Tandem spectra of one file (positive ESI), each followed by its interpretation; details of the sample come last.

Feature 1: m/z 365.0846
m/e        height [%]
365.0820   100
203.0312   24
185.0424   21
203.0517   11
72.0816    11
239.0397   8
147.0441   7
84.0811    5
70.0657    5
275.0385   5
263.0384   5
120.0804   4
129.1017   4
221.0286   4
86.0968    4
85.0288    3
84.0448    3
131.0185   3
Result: Neutral losses: C6H10O5 to 203.0312. Small ions: 86.0968 C5H12N+, 85.0288 C4H5O2+, 84.0811 C5H10N+, 84.0448 C4H6NO+, 70.0657 C4H8N+. Possible markers: 84.0811 (lysine or pipecolate immonium), 70.0657 (proline immonium). Formula: undetermined. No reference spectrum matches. Energy setting: 27.5.

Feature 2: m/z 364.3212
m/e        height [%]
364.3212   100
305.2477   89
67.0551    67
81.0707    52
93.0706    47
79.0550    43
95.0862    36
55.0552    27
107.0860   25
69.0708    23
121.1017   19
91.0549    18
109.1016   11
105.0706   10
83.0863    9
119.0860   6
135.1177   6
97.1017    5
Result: Likely formula C23H42NO2 ([M]+, ion C23H42NO2+). Likely class: Organonitrogen compounds. (p = 0.85). Energy setting: 27.5.
Peaks:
m/z 364.3212 C23H42NO2+ (precursor)
m/z 305.2477 C20H33O2+
m/z 135.1177 C10H15+
m/z 121.1017 C9H13+
m/z 119.0860 C9H11+
m/z 109.1016 C8H13+
m/z 107.0860 C8H11+
m/z 105.0706 C8H9+
m/z 97.1017 C7H13+
m/z 95.0862 C7H11+
m/z 93.0706 C7H9+
m/z 91.0549 C7H7+
m/z 83.0863 C6H11+
m/z 81.0707 C6H9+
m/z 79.0550 C6H7+
m/z 69.0708 C5H9+
m/z 67.0551 C5H7+
m/z 55.0552 C4H7+

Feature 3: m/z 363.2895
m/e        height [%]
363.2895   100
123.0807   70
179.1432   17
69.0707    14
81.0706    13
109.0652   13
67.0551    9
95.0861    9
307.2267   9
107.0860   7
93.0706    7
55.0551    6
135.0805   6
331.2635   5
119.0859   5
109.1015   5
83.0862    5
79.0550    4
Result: Tentatively methyl 11-(3,4-dimethyl-5-pentylfuran-2-yl)undec-10-enoate, CCCCCc1oc(C=CCCCCCCCCC(=O)OC)c(C)c1C or a related isomer (C23H38O3, [M+H]+). Likely class: Fatty Acyls. (p = 0.55). Energy setting: 27.5.
Structure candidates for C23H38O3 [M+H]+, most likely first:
methyl 11-(3,4-dimethyl-5-pentylfuran-2-yl)undec-10-enoate, CCCCCc1oc(C=CCCCCCCCCC(=O)OC)c(C)c1C: 0.55
something else: 0.45
Peaks:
m/z 363.2895 C23H39O3+ (precursor)
m/z 331.2635 C22H35O2+
m/z 307.2267 C19H31O3+
m/z 179.1432 C12H19O+
m/z 135.0805 C9H11O+
m/z 123.0807 C8H11O+
m/z 119.0859 C9H11+
m/z 109.1015 C8H13+
m/z 109.0652 C7H9O+
m/z 107.0860 C8H11+
m/z 95.0861 C7H11+
m/z 93.0706 C7H9+
m/z 83.0862 C6H11+
m/z 81.0706 C6H9+
m/z 79.0550 C6H7+
m/z 69.0707 C5H9+
m/z 67.0551 C5H7+
m/z 55.0551 C4H7+

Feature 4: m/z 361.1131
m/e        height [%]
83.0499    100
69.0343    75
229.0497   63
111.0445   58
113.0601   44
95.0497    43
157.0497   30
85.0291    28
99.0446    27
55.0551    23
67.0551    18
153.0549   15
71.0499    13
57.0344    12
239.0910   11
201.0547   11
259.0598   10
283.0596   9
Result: Ion formula probably C15H21O10+. (p = 0.70). Energy setting: 27.5.
Peaks:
m/z 259.0598 C14H11O5+
m/z 239.0910 C12H15O5+
m/z 229.0497 C13H9O4+
m/z 201.0547 C12H9O3+
m/z 157.0497 C7H9O4+
m/z 153.0549 C8H9O3+
m/z 113.0601 C6H9O2+
m/z 111.0445 C6H7O2+
m/z 99.0446 C5H7O2+
m/z 95.0497 C6H7O+
m/z 85.0291 C4H5O2+
m/z 83.0499 C5H7O+
m/z 71.0499 C4H7O+
m/z 69.0343 C4H5O+
m/z 67.0551 C5H7+
m/z 57.0344 C3H5O+
m/z 55.0551 C4H7+

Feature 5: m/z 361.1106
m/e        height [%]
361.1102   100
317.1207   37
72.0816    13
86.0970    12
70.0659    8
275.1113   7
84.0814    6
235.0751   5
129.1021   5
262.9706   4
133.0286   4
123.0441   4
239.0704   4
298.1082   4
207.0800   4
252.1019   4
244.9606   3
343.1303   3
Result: Neutral losses: CO2 to 317.1207, C3H2O3 to 275.1113. Small ions: 129.1021 C6H13N2O+, 123.0441 C7H7O2+, 86.0970 C5H12N+, 84.0814 C5H10N+. Possible markers: 86.0970 (leucine or isoleucine immonium), 84.0814 (lysine or pipecolate immonium). Formula: undetermined. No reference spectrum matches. Energy setting: 27.5.

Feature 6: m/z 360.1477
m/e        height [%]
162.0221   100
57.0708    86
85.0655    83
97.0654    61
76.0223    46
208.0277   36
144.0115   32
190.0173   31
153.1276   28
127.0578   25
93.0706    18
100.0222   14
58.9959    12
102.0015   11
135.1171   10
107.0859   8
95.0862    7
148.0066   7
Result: Ion formula probably C16H26NO6S+. (p = 0.59). Energy setting: 27.5.
Peaks:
m/z 208.0277 C6H10NO5S+
m/z 190.0173 C6H8NO4S+
m/z 162.0221 C5H8NO3S+
m/z 153.1276 C10H17O+
m/z 148.0066 C4H6NO3S+
m/z 144.0115 C5H6NO2S+
m/z 135.1171 C10H15+
m/z 127.0578 C7H11S+
m/z 107.0859 C8H11+
m/z 102.0015 C3H4NOS+
m/z 100.0222 C4H6NS+
m/z 97.0654 C6H9O+
m/z 95.0862 C7H11+
m/z 93.0706 C7H9+
m/z 85.0655 C5H9O+
m/z 76.0223 C2H6NS+
m/z 58.9959 C2H3S+
m/z 57.0708 C4H9+

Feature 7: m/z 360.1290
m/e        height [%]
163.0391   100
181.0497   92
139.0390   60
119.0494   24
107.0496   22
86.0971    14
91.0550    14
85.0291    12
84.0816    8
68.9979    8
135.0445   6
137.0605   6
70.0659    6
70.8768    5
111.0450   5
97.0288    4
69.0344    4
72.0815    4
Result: Tentatively O=C(O)C=Cc1ccc(O)cc1OC1OC(CO)C(O)C(O)C1O or a related isomer (C15H18O9, [M+NH4]+). (p = 0.58). Energy setting: 27.5.
Structure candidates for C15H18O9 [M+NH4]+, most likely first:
O=C(O)C=Cc1ccc(O)cc1OC1OC(CO)C(O)C(O)C1O: 0.58
O=C(O)C=Cc1cc(O)ccc1OC1OC(CO)C(O)C(O)C1O (in silico): 0.03
something else: 0.39
Peaks:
m/z 181.0497 C9H9O4+
m/z 163.0391 C9H7O3+
m/z 139.0390 C7H7O3+
m/z 137.0605 C8H9O2+
m/z 135.0445 C8H7O2+
m/z 119.0494 C8H7O+
m/z 111.0450 C6H7O2+
m/z 107.0496 C7H7O+
m/z 97.0288 C5H5O2+
m/z 91.0550 C7H7+
m/z 85.0291 C4H5O2+
m/z 69.0344 C4H5O+
m/z 68.9979 C3HO2+

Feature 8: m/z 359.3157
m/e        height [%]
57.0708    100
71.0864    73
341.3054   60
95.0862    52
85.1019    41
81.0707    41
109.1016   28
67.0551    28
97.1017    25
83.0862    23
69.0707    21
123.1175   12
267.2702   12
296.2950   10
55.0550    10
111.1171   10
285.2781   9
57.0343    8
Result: Likely the lipid MG 18:0 (C21H42O4, [M+H]+). (p = 0.75). Energy setting: 27.5.
Peaks:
m/z 341.3054 C21H41O3+
m/z 123.1175 C9H15+
m/z 111.1171 C8H15+
m/z 109.1016 C8H13+
m/z 97.1017 C7H13+
m/z 95.0862 C7H11+
m/z 85.1019 C6H13+
m/z 83.0862 C6H11+
m/z 81.0707 C6H9+
m/z 71.0864 C5H11+
m/z 69.0707 C5H9+
m/z 67.0551 C5H7+
m/z 57.0708 C4H9+
m/z 57.0343 C3H5O+
m/z 55.0550 C4H7+

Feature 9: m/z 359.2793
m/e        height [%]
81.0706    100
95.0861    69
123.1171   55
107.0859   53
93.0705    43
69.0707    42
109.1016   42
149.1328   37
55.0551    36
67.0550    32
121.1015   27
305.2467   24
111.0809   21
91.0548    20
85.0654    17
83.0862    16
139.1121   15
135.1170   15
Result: Small ions: 149.1328 C11H17+, 139.1121 C9H15O+, 135.1170 C10H15+, 123.1171 C9H15+, 121.1015 C9H13+, 111.0809 C7H11O+, 109.1016 C8H13+, 107.0859 C8H11+, 95.0861 C7H11+, 93.0705 C7H9+, 91.0548 C7H7+, 85.0654 C5H9O+, 83.0862 C6H11+. Possible markers: 91.0548 (benzyl or tropylium). Formula: undetermined. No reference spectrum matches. Energy setting: 27.5.

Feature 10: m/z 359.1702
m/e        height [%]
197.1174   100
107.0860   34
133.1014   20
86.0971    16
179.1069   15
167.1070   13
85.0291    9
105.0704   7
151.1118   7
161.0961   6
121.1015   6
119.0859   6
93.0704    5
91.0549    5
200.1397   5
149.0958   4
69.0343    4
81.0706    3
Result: Neutral losses: C6H10O5 to 197.1174, C6H12O6 to 179.1069. Small ions: 167.1070 C10H15O2+, 151.1118 C10H15O+, 133.1014 C10H13+, 121.1015 C9H13+, 119.0859 C9H11+, 107.0860 C8H11+, 105.0704 C8H9+, 93.0704 C7H9+, 86.0971 C5H12N+, 85.0291 C4H5O2+. Possible markers: 86.0971 (leucine or isoleucine immonium). Formula: undetermined. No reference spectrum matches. Energy setting: 27.5.

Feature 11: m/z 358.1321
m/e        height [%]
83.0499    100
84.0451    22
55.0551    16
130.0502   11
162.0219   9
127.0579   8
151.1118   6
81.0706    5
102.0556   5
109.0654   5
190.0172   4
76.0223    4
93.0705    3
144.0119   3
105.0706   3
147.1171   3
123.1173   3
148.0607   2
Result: Likely formula C16H23NO6S ([M+H]+, ion C16H24NO6S+). (p = 0.80). Energy setting: 27.5.
Peaks:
m/z 162.0219 C5H8NO3S+
m/z 151.1118 C10H15O+
m/z 130.0502 C5H8NO3+
m/z 127.0579 C7H11S+
m/z 109.0654 C7H9O+
m/z 102.0556 C4H8NO2+
m/z 84.0451 C4H6NO+
m/z 83.0499 C5H7O+
m/z 81.0706 C6H9+
m/z 55.0551 C4H7+

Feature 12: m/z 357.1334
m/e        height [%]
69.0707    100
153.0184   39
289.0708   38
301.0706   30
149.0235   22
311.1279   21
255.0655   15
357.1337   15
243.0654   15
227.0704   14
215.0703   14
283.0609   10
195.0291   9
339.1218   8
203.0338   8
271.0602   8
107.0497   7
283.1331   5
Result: Tentatively CC(C)=CCc1cc(C2Oc3cc(O)cc(O)c3C(=O)C2O)ccc1O (C20H20O6, [M+H]+). (p = 0.65). Energy setting: 27.5.
Structure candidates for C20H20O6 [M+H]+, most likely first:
CC(C)=CCc1cc(C2Oc3cc(O)cc(O)c3C(=O)C2O)ccc1O: 0.65
CC(C)=CCC1(O)C=CC(=C2Oc3cc(O)cc(O)c3C(=O)C2O)C=C1: 0.04
something else: 0.31
Peaks:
m/z 357.1337 C20H21O6+ (precursor)
m/z 311.1279 C19H19O4+
m/z 301.0706 C16H13O6+
m/z 289.0708 C15H13O6+
m/z 283.1331 C18H19O3+
m/z 283.0609 C16H11O5+
m/z 271.0602 C15H11O5+
m/z 255.0655 C15H11O4+
m/z 243.0654 C14H11O4+
m/z 227.0704 C14H11O3+
m/z 215.0703 C13H11O3+
m/z 203.0338 C11H7O4+
m/z 195.0291 C9H7O5+
m/z 153.0184 C7H5O4+
m/z 149.0235 C8H5O3+
m/z 107.0497 C7H7O+
m/z 69.0707 C5H9+

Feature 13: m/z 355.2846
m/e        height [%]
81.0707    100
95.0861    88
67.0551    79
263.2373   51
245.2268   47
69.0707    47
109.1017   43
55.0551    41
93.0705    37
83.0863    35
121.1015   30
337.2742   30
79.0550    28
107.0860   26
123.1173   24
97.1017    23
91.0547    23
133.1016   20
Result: Likely formula C21H38O4 ([M+H]+, ion C21H39O4+). (p = 0.97). Energy setting: 27.5.
Peaks:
m/z 337.2742 C21H37O3+
m/z 263.2373 C18H31O+
m/z 245.2268 C18H29+
m/z 133.1016 C10H13+
m/z 123.1173 C9H15+
m/z 121.1015 C9H13+
m/z 109.1017 C8H13+
m/z 107.0860 C8H11+
m/z 97.1017 C7H13+
m/z 95.0861 C7H11+
m/z 93.0705 C7H9+
m/z 91.0547 C7H7+
m/z 83.0863 C6H11+
m/z 81.0707 C6H9+
m/z 79.0550 C6H7+
m/z 69.0707 C5H9+
m/z 67.0551 C5H7+
m/z 55.0551 C4H7+

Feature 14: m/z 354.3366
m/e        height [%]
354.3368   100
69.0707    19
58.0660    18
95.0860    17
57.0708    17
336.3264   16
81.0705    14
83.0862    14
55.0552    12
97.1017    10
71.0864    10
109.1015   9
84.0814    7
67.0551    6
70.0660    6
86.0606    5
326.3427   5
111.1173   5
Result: Likely formula C22H43NO2 ([M+H]+, ion C22H44NO2+). (p = 0.75). Energy setting: 27.5.
Peaks:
m/z 354.3368 C22H44NO2+ (precursor)
m/z 336.3264 C22H42NO+
m/z 326.3427 C21H44NO+
m/z 111.1173 C8H15+
m/z 109.1015 C8H13+
m/z 97.1017 C7H13+
m/z 95.0860 C7H11+
m/z 86.0606 C4H8NO+
m/z 84.0814 C5H10N+
m/z 83.0862 C6H11+
m/z 81.0705 C6H9+
m/z 71.0864 C5H11+
m/z 70.0660 C4H8N+
m/z 69.0707 C5H9+
m/z 67.0551 C5H7+
m/z 58.0660 C3H8N+
m/z 57.0708 C4H9+
m/z 55.0552 C4H7+

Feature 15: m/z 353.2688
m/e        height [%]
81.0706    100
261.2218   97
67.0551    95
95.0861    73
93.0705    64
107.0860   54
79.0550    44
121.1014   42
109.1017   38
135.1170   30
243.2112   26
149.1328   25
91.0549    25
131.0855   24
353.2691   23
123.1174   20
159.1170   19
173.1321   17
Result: Tentatively the lipid MG 18:3 (C21H36O4, [M+H]+). (p = 0.57). Energy setting: 27.5.
Peaks:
m/z 353.2691 C21H37O4+ (precursor)
m/z 261.2218 C18H29O+
m/z 243.2112 C18H27+
m/z 173.1321 C13H17+
m/z 159.1170 C12H15+
m/z 149.1328 C11H17+
m/z 135.1170 C10H15+
m/z 131.0855 C10H11+
m/z 123.1174 C9H15+
m/z 121.1014 C9H13+
m/z 109.1017 C8H13+
m/z 107.0860 C8H11+
m/z 95.0861 C7H11+
m/z 93.0705 C7H9+
m/z 91.0549 C7H7+
m/z 81.0706 C6H9+
m/z 79.0550 C6H7+
m/z 67.0551 C5H7+

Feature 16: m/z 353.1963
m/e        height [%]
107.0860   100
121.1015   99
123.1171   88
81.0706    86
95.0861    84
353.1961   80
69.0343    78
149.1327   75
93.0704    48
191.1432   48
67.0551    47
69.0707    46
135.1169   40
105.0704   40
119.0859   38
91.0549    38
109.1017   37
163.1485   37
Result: Neutral losses: C6H10O5 to 191.1432. Small ions: 163.1485 C12H19+, 149.1327 C11H17+, 135.1169 C10H15+, 123.1171 C9H15+, 121.1015 C9H13+, 119.0859 C9H11+, 109.1017 C8H13+, 107.0860 C8H11+, 105.0704 C8H9+, 95.0861 C7H11+, 93.0704 C7H9+. Formula: undetermined. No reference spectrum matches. Energy setting: 27.5.

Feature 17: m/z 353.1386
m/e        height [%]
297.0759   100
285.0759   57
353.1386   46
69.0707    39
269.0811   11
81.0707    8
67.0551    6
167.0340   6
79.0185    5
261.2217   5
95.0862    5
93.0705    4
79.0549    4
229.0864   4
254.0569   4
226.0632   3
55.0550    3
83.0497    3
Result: Tentatively COc1cc(O)c2c(=O)c(-c3ccc(O)c(CC=C(C)C)c3)coc2c1 (C21H20O5, [M+H]+). (p = 0.65). Energy setting: 27.5.
Structure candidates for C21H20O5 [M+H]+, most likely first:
COc1cc(O)c2c(=O)c(-c3ccc(O)c(CC=C(C)C)c3)coc2c1: 0.65
something else: 0.35
Peaks:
m/z 353.1386 C21H21O5+ (precursor)
m/z 297.0759 C17H13O5+
m/z 285.0759 C16H13O5+
m/z 269.0811 C16H13O4+
m/z 167.0340 C8H7O4+
m/z 95.0862 C7H11+
m/z 93.0705 C7H9+
m/z 81.0707 C6H9+
m/z 79.0185 C5H3O+
m/z 69.0707 C5H9+
m/z 67.0551 C5H7+

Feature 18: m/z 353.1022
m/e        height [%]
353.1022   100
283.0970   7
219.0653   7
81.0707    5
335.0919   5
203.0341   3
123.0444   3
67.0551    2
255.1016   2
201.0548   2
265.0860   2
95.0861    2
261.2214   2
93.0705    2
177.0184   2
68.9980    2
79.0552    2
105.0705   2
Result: Likely CC1(C)C=Cc2c(cc3occ(-c4ccc(O)cc4O)c(=O)c3c2O)O1 or a close isomer (C20H16O6, [M+H]+). (p = 0.82). Energy setting: 27.5.
Structure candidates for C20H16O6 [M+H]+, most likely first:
Parvisoflavone A, CC1(C)C=Cc2c(cc(O)c3c(=O)c(-c4ccc(O)cc4O)coc23)O1: 0.30
CC1(C)C=Cc2c(cc3occ(-c4ccc(O)cc4O)c(=O)c3c2O)O1: 0.16
C=C(C)C=Cc1c(O)cc2occ(-c3ccc(O)cc3O)c(=O)c2c1O: 0.06
CC1(C)C=Cc2c(O)cc3occ(-c4ccc(O)cc4O)c(=O)c3c2O1 (in silico): 0.03
something else: 0.45
Peaks:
m/z 353.1022 C20H17O6+ (precursor)
m/z 335.0919 C20H15O5+
m/z 283.0970 C17H15O4+
m/z 265.0860 C17H13O3+
m/z 255.1016 C16H15O3+
m/z 219.0653 C12H11O4+
m/z 203.0341 C11H7O4+
m/z 201.0548 C12H9O3+
m/z 177.0184 C9H5O4+
m/z 123.0444 C7H7O2+
m/z 105.0705 C8H9+
m/z 93.0705 C7H9+
m/z 81.0707 C6H9+
m/z 79.0552 C6H7+
m/z 68.9980 C3HO2+
m/z 67.0551 C5H7+

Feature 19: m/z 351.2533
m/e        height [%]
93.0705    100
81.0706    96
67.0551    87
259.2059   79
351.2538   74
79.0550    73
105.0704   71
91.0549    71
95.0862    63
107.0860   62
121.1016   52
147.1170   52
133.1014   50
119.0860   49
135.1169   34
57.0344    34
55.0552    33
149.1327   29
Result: Likely formula C21H34O4 ([M+H]+, ion C21H35O4+). (p = 0.93). Energy setting: 27.5.
Peaks:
m/z 351.2538 C21H35O4+ (precursor)
m/z 259.2059 C18H27O+
m/z 149.1327 C11H17+
m/z 147.1170 C11H15+
m/z 135.1169 C10H15+
m/z 133.1014 C10H13+
m/z 121.1016 C9H13+
m/z 119.0860 C9H11+
m/z 107.0860 C8H11+
m/z 105.0704 C8H9+
m/z 95.0862 C7H11+
m/z 93.0705 C7H9+
m/z 91.0549 C7H7+
m/z 81.0706 C6H9+
m/z 79.0550 C6H7+
m/z 67.0551 C5H7+
m/z 57.0344 C3H5O+
m/z 55.0552 C4H7+

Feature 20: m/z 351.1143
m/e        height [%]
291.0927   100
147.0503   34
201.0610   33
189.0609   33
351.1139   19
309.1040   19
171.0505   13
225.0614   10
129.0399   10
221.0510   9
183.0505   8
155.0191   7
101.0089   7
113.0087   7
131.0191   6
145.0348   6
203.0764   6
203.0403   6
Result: Neutral losses: C2H2O to 309.1040, C2H4O2 to 291.0927, C6H10O5 to 189.0609, C6H12O6 to 171.0505. Formula: undetermined. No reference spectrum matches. Energy setting: 27.5.

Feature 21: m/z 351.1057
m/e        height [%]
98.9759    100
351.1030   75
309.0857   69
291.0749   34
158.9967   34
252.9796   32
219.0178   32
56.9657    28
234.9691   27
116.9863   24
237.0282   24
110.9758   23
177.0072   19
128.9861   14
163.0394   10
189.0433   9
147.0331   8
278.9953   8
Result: Formula: undetermined. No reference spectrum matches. Energy setting: 27.5.

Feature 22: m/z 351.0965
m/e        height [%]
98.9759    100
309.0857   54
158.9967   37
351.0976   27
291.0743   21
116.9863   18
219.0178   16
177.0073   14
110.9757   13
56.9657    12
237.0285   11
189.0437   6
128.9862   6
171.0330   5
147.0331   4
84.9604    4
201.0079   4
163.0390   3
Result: Likely calcium adduct ion: CaC12H23O9+. (p = 0.72). Energy setting: 27.5.

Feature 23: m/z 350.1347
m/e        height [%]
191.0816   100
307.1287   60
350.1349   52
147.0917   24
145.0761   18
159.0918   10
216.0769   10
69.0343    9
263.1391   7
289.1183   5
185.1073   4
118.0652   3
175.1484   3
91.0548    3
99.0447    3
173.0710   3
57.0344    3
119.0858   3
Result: Likely formula C16H19N3O6 ([M+H]+, ion C16H20N3O6+). (p = 0.75). Energy setting: 27.5.
Peaks:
m/z 350.1349 C16H20N3O6+ (precursor)
m/z 307.1287 C15H19N2O5+
m/z 289.1183 C15H17N2O4+
m/z 263.1391 C14H19N2O3+
m/z 216.0769 C11H10N3O2+
m/z 191.0816 C10H11N2O2+
m/z 159.0918 C10H11N2+
m/z 147.0917 C9H11N2+
m/z 145.0761 C9H9N2+
m/z 69.0343 C4H5O+

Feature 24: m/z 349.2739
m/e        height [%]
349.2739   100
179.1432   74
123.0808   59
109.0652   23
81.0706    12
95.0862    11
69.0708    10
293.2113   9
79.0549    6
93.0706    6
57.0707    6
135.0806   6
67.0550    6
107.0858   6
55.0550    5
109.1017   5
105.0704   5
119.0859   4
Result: Tentatively 12,15-Epoxy-13,14-dimethyleicosa-10,12,14-trienoic acid, CCCCCc1oc(C=CCCCCCCCCC(=O)O)c(C)c1C or a related isomer (C22H36O3, [M+H]+). Likely class: Fatty Acyls. (p = 0.55). Energy setting: 27.5.
Structure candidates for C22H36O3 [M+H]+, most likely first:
12,15-Epoxy-13,14-dimethyleicosa-10,12,14-trienoic acid, CCCCCc1oc(C=CCCCCCCCCC(=O)O)c(C)c1C: 0.55
something else: 0.45
Peaks:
m/z 349.2739 C22H37O3+ (precursor)
m/z 293.2113 C18H29O3+
m/z 179.1432 C12H19O+
m/z 135.0806 C9H11O+
m/z 123.0808 C8H11O+
m/z 119.0859 C9H11+
m/z 109.1017 C8H13+
m/z 109.0652 C7H9O+
m/z 107.0858 C8H11+
m/z 105.0704 C8H9+
m/z 95.0862 C7H11+
m/z 93.0706 C7H9+
m/z 81.0706 C6H9+
m/z 79.0549 C6H7+
m/z 69.0708 C5H9+
m/z 67.0550 C5H7+
m/z 57.0707 C4H9+
m/z 55.0550 C4H7+

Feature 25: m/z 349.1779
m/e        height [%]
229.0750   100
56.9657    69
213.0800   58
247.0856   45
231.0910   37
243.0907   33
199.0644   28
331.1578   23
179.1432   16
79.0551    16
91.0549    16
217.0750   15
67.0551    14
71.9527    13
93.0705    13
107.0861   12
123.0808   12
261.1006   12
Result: Small ions: 123.0808 C8H11O+, 107.0861 C8H11+, 93.0705 C7H9+, 91.0549 C7H7+. Possible markers: 91.0549 (benzyl or tropylium). Formula: undetermined. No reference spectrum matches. Energy setting: 27.5.

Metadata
Source given for the study: Ficus carica
Instrument: Q Exactive
Project: Reference metabolome of Ficus carica, several tissues, redundant spectra removed
